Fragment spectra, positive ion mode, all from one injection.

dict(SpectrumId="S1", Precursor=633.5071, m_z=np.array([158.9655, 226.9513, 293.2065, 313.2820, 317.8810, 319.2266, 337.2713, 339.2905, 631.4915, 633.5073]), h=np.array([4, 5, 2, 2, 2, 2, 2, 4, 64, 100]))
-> Tentative composition C37H70NaO6+. Observed at 10.9 min.

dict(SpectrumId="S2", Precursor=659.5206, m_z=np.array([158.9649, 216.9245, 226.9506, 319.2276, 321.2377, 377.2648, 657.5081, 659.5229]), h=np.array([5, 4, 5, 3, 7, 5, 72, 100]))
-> Tentative composition C39H72NaO6+. A better scan would help confirm this. Observed at 10.9 min.

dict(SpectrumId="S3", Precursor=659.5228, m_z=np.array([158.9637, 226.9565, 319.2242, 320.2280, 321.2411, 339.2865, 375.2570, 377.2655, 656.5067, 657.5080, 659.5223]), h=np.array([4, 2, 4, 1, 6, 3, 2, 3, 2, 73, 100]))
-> Tentative composition C39H72NaO6+. A better scan would help confirm this. Observed at 11.0 min.

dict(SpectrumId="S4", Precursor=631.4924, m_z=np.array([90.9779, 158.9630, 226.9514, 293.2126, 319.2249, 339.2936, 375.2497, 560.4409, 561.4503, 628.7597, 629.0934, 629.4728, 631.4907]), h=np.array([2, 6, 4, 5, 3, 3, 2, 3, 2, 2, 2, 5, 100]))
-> The ion is C37H68NaO6+. A better scan would help confirm this. Observed at 11.0 min.

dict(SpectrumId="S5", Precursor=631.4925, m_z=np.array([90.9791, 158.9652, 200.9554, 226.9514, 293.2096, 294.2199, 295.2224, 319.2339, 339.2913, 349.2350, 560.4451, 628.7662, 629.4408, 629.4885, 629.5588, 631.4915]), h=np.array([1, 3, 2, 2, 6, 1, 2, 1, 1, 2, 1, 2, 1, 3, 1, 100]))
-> The ion is C37H68NaO6+. A better scan would help confirm this. Observed at 11.0 min.

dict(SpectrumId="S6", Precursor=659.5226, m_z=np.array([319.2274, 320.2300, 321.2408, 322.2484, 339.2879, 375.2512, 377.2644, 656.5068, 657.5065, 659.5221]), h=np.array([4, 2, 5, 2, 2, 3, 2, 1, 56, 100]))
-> Tentative composition C39H72NaO6+. A better scan would help confirm this. Observed at 11.0 min.

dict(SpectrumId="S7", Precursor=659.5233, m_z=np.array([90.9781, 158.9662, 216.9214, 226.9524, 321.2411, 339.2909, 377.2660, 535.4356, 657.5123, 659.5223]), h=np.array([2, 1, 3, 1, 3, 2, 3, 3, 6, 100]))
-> The ion is C39H72NaO6+. Observed at 11.2 min.

dict(SpectrumId="S8", Precursor=537.5349, m_z=np.array([256.2575, 281.2967, 282.2803, 283.2848, 284.2826, 299.3057, 300.3104, 537.5341]), h=np.array([3, 12, 100, 23, 3, 20, 4, 4]), annotation=["", "C18H37N2+", "C18H36NO+", "", "", "", "", "C34H69N2O2+ (precursor)"])
-> [M+H]+ of C34H68N2O2; a weak lead is N-[2-(hexadecanoylamino)ethyl]hexadecanamide, CCCCCCCCCCCCCCCC(=O)NCCNC(=O)CCCCCCCCCCCCCCC or something close to it. Likely class: Fatty Acyls. (p = 0.68). Observed at 12.0 min.
Chance of each structure for C34H68N2O2 [M+H]+: N-[2-(hexadecanoylamino)ethyl]hexadecanamide, CCCCCCCCCCCCCCCC(=O)NCCNC(=O)CCCCCCCCCCCCCCC: 0.68; not listed: 0.32

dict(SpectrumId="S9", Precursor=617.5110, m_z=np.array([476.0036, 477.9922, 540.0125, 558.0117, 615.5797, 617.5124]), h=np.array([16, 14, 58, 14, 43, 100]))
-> Likely inorganic or metal-containing ion. A better scan would help confirm this. (p = 0.78). Observed at 12.4 min.

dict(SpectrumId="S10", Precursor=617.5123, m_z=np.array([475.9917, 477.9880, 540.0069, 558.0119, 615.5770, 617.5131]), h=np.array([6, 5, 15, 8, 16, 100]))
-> Likely inorganic or metal-containing ion. A better scan would help confirm this. (p = 0.78). Observed at 12.4 min.

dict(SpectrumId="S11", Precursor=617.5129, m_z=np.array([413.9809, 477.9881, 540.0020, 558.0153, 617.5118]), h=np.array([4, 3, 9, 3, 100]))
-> Likely inorganic or metal-containing ion. A better scan would help confirm this. (p = 0.78). Observed at 12.5 min.

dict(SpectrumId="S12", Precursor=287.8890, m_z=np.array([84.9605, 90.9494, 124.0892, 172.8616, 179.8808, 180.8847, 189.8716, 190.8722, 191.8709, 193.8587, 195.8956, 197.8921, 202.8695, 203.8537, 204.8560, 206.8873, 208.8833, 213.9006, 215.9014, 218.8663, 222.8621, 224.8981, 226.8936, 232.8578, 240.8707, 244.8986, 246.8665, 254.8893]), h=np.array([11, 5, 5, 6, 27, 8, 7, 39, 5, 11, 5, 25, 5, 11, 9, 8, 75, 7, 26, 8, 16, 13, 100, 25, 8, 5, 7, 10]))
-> Likely inorganic or metal-containing ion. (p = 0.80). Observed at 13.3 min.

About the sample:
Source given for the study: food metagenome
MS platform: maXis
This injection: method: C18 reversed-phase UHPLC, maXis Impact, positive mode; material: beef; extract: ethanol
Title: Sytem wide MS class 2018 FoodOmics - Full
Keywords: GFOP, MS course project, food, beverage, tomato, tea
